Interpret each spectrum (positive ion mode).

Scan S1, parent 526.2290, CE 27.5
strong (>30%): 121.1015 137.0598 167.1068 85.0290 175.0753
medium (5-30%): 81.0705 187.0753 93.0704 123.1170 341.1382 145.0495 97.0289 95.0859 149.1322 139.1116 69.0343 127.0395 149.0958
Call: Ion formula probably C25H36NO11+. Estimated probability 0.84.
Peaks: 69.0343: C4H5O+ | 81.0705: C6H9+ | 85.0290: C4H5O2+ | 93.0704: C7H9+ | 95.0859: C7H11+ | 97.0289: C5H5O2+ | 121.1015: C9H13+ | 123.1170: C9H15+ | 127.0395: C6H7O3+ | 137.0598: C8H9O2+ | 139.1116: C9H15O+ | 145.0495: C6H9O4+ | 149.0958: C10H13O+ | 149.1322: C11H17+ | 167.1068: C10H15O2+ | 175.0753: C11H11O2+ | 187.0753: C12H11O2+

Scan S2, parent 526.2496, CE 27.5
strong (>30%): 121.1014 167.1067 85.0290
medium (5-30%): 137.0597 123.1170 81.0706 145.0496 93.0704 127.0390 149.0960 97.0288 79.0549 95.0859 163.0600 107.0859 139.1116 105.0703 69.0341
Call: [M+NH4]+ of C22H36O13; a weak lead is CC(=CCOC1OC(CO)C(O)C(O)C1O)CCC=C(C)C(=O)OC1OC(CO)C(O)C(O)C1O or something close to it. Estimated probability 0.50.
Peaks: 69.0341: C4H5O+ | 79.0549: C6H7+ | 81.0706: C6H9+ | 85.0290: C4H5O2+ | 93.0704: C7H9+ | 95.0859: C7H11+ | 97.0288: C5H5O2+ | 105.0703: C8H9+ | 107.0859: C8H11+ | 121.1014: C9H13+ | 123.1170: C9H15+ | 127.0390: C6H7O3+ | 137.0597: C8H9O2+ | 139.1116: C9H15O+ | 145.0496: C6H9O4+ | 149.0960: C10H13O+ | 163.0600: C6H11O5+ | 167.1067: C10H15O2+
Candidates for C22H36O13 [M+NH4]+, with the chance of each: CC(=CCOC1OC(CO)C(O)C(O)C1O)CCC=C(C)C(=O)OC1OC(CO)C(O)C(O)C1O, p=20% | 6-O-Oleuropeoylsucrose, CC(C)(O)C1CC=C(C(=O)OCC2OC(OC3(CO)OC(CO)C(O)C3O)C(O)C(O)C2O)CC1, p=3% | something else, p=77%

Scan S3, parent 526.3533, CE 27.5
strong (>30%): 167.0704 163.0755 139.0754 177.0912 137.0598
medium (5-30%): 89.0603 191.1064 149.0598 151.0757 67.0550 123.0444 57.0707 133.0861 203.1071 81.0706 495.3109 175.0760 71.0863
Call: Ion formula probably C32H48NO5+. Estimated probability 0.60.
Peaks: 57.0707: C4H9+ | 67.0550: C5H7+ | 71.0863: C5H11+ | 81.0706: C6H9+ | 123.0444: C7H7O2+ | 137.0598: C8H9O2+ | 139.0754: C8H11O2+ | 149.0598: C9H9O2+ | 151.0757: C9H11O2+ | 163.0755: C10H11O2+ | 167.0704: C9H11O3+ | 175.0760: C11H11O2+ | 177.0912: C11H13O2+ | 191.1064: C12H15O2+ | 203.1071: C13H15O2+ | 495.3109: C31H43O5+

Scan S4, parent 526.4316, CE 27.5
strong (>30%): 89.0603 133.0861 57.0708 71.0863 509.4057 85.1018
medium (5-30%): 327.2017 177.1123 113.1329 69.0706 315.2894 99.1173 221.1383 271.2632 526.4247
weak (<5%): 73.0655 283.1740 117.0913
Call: [M+NH4]+ of C27H56O8; a weak lead is CCCCCCCCCCCCCOCCOCCOCCOCCOCCOCCOCCO or something close to it. Estimated probability 0.68.
Peaks: 57.0708: C4H9+ | 69.0706: C5H9+ | 71.0863: C5H11+ | 73.0655: C4H9O+ | 85.1018: C6H13+ | 99.1173: C7H15+ | 113.1329: C8H17+ | 117.0913: C6H13O2+ | 271.2632: C17H35O2+ | 327.2017: C14H31O8+ | 509.4057: C27H57O8+
Candidates for C27H56O8 [M+NH4]+, with the chance of each: CCCCCCCCCCCCCOCCOCCOCCOCCOCCOCCOCCO, p=68% | CC(C)CCCCCCCCCCOCCOCCOCCOCCOCCOCCOCCO, p=4% | something else, p=28%

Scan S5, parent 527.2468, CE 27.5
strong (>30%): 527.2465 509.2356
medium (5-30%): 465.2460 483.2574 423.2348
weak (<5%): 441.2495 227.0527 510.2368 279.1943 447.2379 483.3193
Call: C24H40NaO11+; most likely C24H40O11 as [M+Na]+. No structure assigned. Estimated probability 0.71.
Peaks: 227.0527: C8H12NaO6+ | 423.2348: C21H36NaO7+ | 441.2495: C23H37O8+ | 465.2460: C23H38NaO8+ | 483.2574: C23H40NaO9+ | 509.2356: C24H38NaO10+ | 527.2465: C24H40NaO11+ (precursor)

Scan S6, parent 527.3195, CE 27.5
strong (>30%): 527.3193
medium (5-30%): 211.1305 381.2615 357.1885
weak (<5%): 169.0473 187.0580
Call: [M+Na]+ of C26H48O9; probably Rha-C10-C10, CCCCCCCC(CC(=O)O)OC(=O)CC(CCCCCCC)OC1OC(C)C(O)C(O)C1O or a near isomer. Estimated probability 0.81.
Peaks: 169.0473: C6H10NaO4+ | 187.0580: C6H12NaO5+ | 211.1305: C10H20NaO3+ | 357.1885: C16H30NaO7+ | 381.2615: C20H38NaO5+ | 527.3193: C26H48NaO9+ (precursor)
Candidates for C26H48O9 [M+Na]+, with the chance of each: Rha-C10-C10, CCCCCCCC(CC(=O)O)OC(=O)CC(CCCCCCC)OC1OC(C)C(O)C(O)C1O, p=81% | something else, p=19%

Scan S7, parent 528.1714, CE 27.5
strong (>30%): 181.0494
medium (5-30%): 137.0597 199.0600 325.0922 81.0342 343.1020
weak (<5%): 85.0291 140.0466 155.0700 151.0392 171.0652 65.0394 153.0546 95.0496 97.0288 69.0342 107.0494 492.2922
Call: [M+NH4]+ of C23H26O13; a weak lead is COc1cc(C(=O)O)ccc1OC1OC(COC(=O)c2cc(OC)c(O)c(OC)c2)C(O)C(O)C1O or something close to it. Estimated probability 0.52.
Peaks: 81.0342: C5H5O+ | 85.0291: C4H5O2+ | 137.0597: C8H9O2+ | 151.0392: C8H7O3+ | 155.0700: C8H11O3+ | 181.0494: C9H9O4+ | 199.0600: C9H11O5+ | 325.0922: C15H17O8+ | 343.1020: C15H19O9+
Candidates for C23H26O13 [M+NH4]+, with the chance of each: COc1cc(C(=O)O)ccc1OC1OC(COC(=O)c2cc(OC)c(O)c(OC)c2)C(O)C(O)C1O, p=21% | COc1cc(C(=O)O)ccc1OC1OC(CO)C(O)C(O)C1OC(=O)c1cc(OC)c(O)c(OC)c1, p=6% | something else, p=73%

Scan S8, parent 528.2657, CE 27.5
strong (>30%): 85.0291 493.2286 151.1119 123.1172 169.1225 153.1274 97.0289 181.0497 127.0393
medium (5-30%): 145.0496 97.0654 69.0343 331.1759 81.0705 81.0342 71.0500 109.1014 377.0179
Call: C22H42NO13+; most likely C22H38O13 as [M+NH4]+. No structure assigned. Estimated probability 0.77.
Peaks: 69.0343: C4H5O+ | 71.0500: C4H7O+ | 81.0342: C5H5O+ | 81.0705: C6H9+ | 85.0291: C4H5O2+ | 97.0289: C5H5O2+ | 97.0654: C6H9O+ | 109.1014: C8H13+ | 123.1172: C9H15+ | 127.0393: C6H7O3+ | 145.0496: C6H9O4+ | 151.1119: C10H15O+ | 153.1274: C10H17O+ | 169.1225: C10H17O2+ | 181.0497: C9H9O4+ | 331.1759: C16H27O7+ | 493.2286: C22H37O12+

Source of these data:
Study organism: Ardisia japonica
Acquired on: Q Exactive
Project: Reference metabolome of Ardisia japonica, several tissues, redundant spectra removed
